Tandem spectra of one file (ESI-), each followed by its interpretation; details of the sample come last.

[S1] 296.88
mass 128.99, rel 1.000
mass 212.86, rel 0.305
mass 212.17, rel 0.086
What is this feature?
Likely inorganic or metal-containing ion. This scan alone may not settle the call. Estimated probability 0.78. RT 5.3 min. Collision energy 35.

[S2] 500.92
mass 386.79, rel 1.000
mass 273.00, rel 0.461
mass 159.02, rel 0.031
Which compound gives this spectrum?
Likely inorganic or metal-containing ion. This scan alone may not settle the call. Estimated probability 0.78. RT 5.0 min. Collision energy 35.

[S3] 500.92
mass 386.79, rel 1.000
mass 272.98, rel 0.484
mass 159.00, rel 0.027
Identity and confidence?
Likely inorganic or metal-containing ion. This scan alone may not settle the call. Estimated probability 0.78. RT 4.9 min. Collision energy 35.

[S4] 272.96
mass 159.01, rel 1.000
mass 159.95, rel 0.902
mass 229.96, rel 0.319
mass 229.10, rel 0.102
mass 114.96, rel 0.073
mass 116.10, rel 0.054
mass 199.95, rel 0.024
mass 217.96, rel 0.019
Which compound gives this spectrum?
Likely inorganic or metal-containing ion. This scan alone may not settle the call. Estimated probability 0.78. RT 4.8 min. Collision energy 35.

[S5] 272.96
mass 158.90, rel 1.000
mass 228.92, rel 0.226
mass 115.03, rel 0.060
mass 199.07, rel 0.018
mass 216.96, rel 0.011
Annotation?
Likely inorganic or metal-containing ion. Estimated probability 0.65. RT 5.1 min. Collision energy 35.

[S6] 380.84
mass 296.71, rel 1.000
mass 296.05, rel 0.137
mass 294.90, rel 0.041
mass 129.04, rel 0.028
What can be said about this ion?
Likely inorganic or metal-containing ion. Estimated probability 0.65. RT 5.3 min. Collision energy 35.

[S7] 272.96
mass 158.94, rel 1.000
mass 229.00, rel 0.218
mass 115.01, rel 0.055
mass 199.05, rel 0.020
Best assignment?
Likely inorganic or metal-containing ion. This scan alone may not settle the call. Estimated probability 0.78. RT 5.0 min. Collision energy 35.

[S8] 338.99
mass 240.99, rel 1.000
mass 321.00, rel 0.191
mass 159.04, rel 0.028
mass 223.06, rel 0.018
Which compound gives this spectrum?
Tentative composition C6H13O12P2-. This scan alone may not settle the call. RT 5.3 min. Collision energy 35.

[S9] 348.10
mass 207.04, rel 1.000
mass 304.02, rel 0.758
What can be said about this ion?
Tentative composition C16H18N3O4S-. This scan alone may not settle the call. RT 5.0 min. Collision energy 35.

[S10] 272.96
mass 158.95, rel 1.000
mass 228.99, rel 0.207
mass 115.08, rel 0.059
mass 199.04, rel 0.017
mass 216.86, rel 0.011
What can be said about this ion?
Likely inorganic or metal-containing ion. This scan alone may not settle the call. Estimated probability 0.78. RT 4.9 min. Collision energy 35.

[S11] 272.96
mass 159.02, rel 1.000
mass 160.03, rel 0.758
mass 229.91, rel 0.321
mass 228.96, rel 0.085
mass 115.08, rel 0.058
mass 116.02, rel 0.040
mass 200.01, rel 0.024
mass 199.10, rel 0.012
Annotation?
Likely inorganic or metal-containing ion. This scan alone may not settle the call. Estimated probability 0.78. RT 5.0 min. Collision energy 35.

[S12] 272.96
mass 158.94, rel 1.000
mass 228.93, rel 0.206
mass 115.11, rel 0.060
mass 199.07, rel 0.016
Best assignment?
Likely inorganic or metal-containing ion. Estimated probability 0.65. RT 5.0 min. Collision energy 35.

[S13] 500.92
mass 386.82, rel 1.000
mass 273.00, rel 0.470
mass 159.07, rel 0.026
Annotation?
Likely inorganic or metal-containing ion. This scan alone may not settle the call. Estimated probability 0.78. RT 4.9 min. Collision energy 35.

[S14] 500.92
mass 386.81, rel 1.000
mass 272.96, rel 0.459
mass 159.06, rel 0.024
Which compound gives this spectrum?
Likely inorganic or metal-containing ion. This scan alone may not settle the call. Estimated probability 0.78. RT 4.8 min. Collision energy 35.

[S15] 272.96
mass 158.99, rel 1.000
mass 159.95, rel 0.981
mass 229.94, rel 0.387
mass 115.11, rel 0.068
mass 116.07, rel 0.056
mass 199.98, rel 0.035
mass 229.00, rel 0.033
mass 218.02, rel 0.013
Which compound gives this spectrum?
Likely inorganic or metal-containing ion. Estimated probability 0.80. RT 4.9 min. Collision energy 35.

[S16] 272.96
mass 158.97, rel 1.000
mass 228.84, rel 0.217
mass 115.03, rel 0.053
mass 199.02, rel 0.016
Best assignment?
Likely inorganic or metal-containing ion. Estimated probability 0.65. RT 5.0 min. Collision energy 35.

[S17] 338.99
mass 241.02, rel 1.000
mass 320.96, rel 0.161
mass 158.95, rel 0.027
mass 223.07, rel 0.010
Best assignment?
Tentative composition C6H13O12P2-. This scan alone may not settle the call. RT 5.3 min. Collision energy 35.

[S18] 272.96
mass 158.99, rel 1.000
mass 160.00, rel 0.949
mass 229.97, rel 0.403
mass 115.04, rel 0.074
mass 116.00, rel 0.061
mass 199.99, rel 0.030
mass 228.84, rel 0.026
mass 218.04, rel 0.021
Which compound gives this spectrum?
Likely inorganic or metal-containing ion. This scan alone may not settle the call. Estimated probability 0.78. RT 4.9 min. Collision energy 35.

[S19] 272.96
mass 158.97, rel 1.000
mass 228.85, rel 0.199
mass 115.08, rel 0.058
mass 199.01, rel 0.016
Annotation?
Likely inorganic or metal-containing ion. Estimated probability 0.65. RT 4.8 min. Collision energy 35.

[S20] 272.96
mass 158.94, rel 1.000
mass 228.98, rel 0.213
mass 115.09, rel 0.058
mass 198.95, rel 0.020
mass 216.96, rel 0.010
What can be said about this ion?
Likely inorganic or metal-containing ion. Estimated probability 0.65. RT 4.9 min. Collision energy 35.

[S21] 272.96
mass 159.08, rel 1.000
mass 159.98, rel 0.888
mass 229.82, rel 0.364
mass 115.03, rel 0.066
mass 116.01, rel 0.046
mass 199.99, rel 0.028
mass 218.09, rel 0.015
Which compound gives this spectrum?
Likely inorganic or metal-containing ion. This scan alone may not settle the call. Estimated probability 0.78. RT 4.8 min. Collision energy 35.

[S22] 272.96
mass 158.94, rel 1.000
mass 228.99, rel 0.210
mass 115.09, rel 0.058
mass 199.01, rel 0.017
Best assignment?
Likely inorganic or metal-containing ion. Estimated probability 0.65. RT 4.8 min. Collision energy 35.

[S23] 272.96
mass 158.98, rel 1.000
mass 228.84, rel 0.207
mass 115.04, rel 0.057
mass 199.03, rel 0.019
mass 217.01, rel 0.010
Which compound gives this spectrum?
Likely inorganic or metal-containing ion. Estimated probability 0.65. RT 4.8 min. Collision energy 35.

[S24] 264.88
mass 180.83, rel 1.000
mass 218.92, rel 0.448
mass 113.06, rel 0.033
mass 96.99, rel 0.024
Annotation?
Likely inorganic or metal-containing ion. Estimated probability 0.65. RT 5.4 min. Collision energy 35.

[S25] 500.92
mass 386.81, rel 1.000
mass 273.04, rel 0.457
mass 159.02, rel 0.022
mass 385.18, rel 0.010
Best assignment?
Likely inorganic or metal-containing ion. This scan alone may not settle the call. Estimated probability 0.78. RT 5.0 min. Collision energy 35.

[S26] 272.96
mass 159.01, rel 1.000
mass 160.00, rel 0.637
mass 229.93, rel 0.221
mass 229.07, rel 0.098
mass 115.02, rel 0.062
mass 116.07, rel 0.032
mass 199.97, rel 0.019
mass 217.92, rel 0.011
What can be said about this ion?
Likely inorganic or metal-containing ion. This scan alone may not settle the call. Estimated probability 0.78. RT 5.0 min. Collision energy 35.

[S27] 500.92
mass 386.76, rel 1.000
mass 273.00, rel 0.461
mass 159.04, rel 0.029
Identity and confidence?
Likely inorganic or metal-containing ion. This scan alone may not settle the call. Estimated probability 0.78. RT 4.8 min. Collision energy 35.

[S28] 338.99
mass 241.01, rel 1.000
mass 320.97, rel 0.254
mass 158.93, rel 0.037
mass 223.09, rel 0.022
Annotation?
Tentative composition C6H13O12P2-. Estimated probability 0.55. RT 5.2 min. Collision energy 35.
Chance of each structure for C6H14O12P2 [M-H]-: O=P(O)(O)OC1C(O)OC(CO)C(O)C1OP(=O)(O)O (0.10); Glucose-1,6-diphosphate, O=P(O)(O)OCC1OC(OP(=O)(O)O)C(O)C(O)C1O (0.06); 1D-Myo-inositol 1,3-bisphosphate, O=P(O)(O)OC1C(O)C(O)C(O)C(OP(=O)(O)O)C1O (0.06); Fosfructose, O=P(O)(O)OCC1OC(O)(COP(=O)(O)O)C(O)C1O (0.06); other (0.72)

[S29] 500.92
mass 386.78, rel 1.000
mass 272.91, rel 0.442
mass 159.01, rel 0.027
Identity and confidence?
Likely inorganic or metal-containing ion. Estimated probability 0.80. RT 4.9 min. Collision energy 35.

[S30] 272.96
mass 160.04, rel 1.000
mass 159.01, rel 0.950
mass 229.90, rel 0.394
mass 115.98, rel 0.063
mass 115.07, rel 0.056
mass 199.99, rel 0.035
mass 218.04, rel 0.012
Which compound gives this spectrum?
Likely inorganic or metal-containing ion. This scan alone may not settle the call. Estimated probability 0.78. RT 4.9 min. Collision energy 35.

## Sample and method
Listed for the study as a whole: Jatropha curcas, blank sample
Mass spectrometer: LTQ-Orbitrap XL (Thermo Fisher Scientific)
Sample metadata: tissue: fruit; dev stage: stage 4; organism: Jatropha curcas
Data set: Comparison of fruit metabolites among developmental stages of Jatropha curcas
